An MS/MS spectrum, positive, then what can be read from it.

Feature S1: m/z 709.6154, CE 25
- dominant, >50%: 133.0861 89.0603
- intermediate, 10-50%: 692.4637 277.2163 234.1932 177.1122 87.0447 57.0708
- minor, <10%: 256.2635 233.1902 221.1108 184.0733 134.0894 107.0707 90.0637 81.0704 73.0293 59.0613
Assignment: Small ions: 107.0707 C4H11O3+, 89.0603 C4H9O2+, 87.0447 C4H7O2+, 81.0704 C6H9+, 73.0293 C3H5O2+. Often a marker: 89.0603 (polyethylene glycol unit); isomers are possible.

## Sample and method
Species: Mus musculus
Mass spectrometer: Thermo Q Exactive Plus Orbitrap
Material: liver
Time: 12 weeks
Dose: 100 mg/kg body weight weekly
Treatment: 500 nm polystyrene microplastic
Sample metadata: condition: 500 nm; chromatography: None (Direct infusion)
Dataset: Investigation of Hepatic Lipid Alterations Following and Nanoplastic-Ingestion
